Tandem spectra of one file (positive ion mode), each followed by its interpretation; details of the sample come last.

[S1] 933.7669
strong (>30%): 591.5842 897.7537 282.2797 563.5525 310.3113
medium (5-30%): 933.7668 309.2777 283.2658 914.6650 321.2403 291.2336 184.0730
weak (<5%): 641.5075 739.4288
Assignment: Ion formula probably C59H101N2O6+. This ion alone may not settle the call. (p = 0.74). Elutes at 26.0 min.
Peaks: 933.7668 C59H101N2O6+ (precursor); 591.5842 C38H75N2O2+; 563.5525 C36H71N2O2+; 321.2403 C15H33N2O5+; 310.3113 C20H40NO+; 291.2336 C19H31O2+; 282.2797 C18H36NO+

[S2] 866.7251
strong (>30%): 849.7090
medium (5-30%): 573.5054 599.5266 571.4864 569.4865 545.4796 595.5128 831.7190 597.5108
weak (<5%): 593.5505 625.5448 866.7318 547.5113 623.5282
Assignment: Ion formula probably C55H96NO6+. Elutes at 26.1 min.

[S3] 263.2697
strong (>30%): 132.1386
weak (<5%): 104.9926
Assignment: Ion formula probably C14H35N2O2+. (p = 0.74). Elutes at 26.1 min.
Peaks: 132.1386 C7H18NO+ (loss of C7H17NO)

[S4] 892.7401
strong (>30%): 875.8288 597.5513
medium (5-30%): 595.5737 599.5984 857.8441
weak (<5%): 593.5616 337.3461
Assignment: Ion formula probably C57H98NO6+. Much of the strong signal is not assigned to this ion. Elutes at 26.1 min.

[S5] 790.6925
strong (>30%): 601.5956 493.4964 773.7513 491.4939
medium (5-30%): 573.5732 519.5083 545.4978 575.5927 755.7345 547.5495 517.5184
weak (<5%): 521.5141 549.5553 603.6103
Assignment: The ion is C49H92NO6+. This scan alone may not settle the call. Elutes at 26.1 min.

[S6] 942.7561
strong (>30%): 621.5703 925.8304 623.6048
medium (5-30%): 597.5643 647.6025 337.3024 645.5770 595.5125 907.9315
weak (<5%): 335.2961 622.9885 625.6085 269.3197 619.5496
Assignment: Ion formula probably C61H100NO6+. This scan alone may not settle the call. Elutes at 26.2 min.

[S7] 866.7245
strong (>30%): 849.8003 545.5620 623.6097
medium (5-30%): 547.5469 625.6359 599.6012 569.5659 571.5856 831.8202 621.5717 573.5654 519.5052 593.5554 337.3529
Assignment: Ion formula probably C55H96NO6+. Elutes at 26.2 min.

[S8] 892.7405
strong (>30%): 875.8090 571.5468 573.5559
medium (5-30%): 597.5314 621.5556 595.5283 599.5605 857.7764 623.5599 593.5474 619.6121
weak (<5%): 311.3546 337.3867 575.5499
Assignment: The ion is C57H98NO6+. This scan alone may not settle the call. Elutes at 26.3 min.

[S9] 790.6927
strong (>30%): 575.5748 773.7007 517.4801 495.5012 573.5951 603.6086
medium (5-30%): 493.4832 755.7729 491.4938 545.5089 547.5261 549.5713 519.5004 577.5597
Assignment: Ion formula probably C49H92NO6+. Elutes at 26.3 min.

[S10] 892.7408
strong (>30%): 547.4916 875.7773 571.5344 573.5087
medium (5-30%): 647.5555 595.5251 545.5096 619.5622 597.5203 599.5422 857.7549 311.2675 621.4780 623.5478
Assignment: Ion formula probably C57H98NO6+. Elutes at 26.4 min.

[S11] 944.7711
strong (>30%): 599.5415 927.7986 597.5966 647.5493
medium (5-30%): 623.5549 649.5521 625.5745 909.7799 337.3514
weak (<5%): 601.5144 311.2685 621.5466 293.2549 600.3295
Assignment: Ion formula probably C61H102NO6+. (p = 0.81). Elutes at 26.5 min.
Peaks: 647.5493 C40H73NO5+•; 625.5745 C46H73+; 623.5549 C46H71+; 599.5415 C40H71O3+; 597.5966 C42H77O+

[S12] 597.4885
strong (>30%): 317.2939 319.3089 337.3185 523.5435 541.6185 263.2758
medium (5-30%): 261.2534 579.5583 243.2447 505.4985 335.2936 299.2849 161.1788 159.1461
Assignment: The ion is C39H65O4+. This scan alone may not settle the call. Much of the strong signal is not assigned to this ion. Elutes at 26.5 min.

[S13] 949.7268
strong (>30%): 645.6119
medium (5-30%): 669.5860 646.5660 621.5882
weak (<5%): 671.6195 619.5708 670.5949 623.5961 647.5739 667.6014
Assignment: Ion formula probably C61H98NaO6+. This scan alone may not settle the call. Elutes at 26.6 min.

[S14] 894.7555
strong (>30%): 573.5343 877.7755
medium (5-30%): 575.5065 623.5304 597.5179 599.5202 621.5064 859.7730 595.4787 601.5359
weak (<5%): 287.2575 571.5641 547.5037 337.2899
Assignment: Ion formula probably C57H100NO6+. (p = 0.85). Elutes at 26.7 min.
Peaks: 623.5304 C41H69NO3+•; 601.5359 C43H69O+; 575.5065 C37H67O4+

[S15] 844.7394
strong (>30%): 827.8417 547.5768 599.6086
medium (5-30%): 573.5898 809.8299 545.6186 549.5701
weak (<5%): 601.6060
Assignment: Ion formula probably C53H98NO6+. Elutes at 26.8 min.

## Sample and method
Source: Homo sapiens
Mass spectrometer: LTQ Velos ETD
Method: LC-MS/MS lipidomics positive mode
Material: blood plasma
Clinical group: reference population, no known metabolic disease
Project: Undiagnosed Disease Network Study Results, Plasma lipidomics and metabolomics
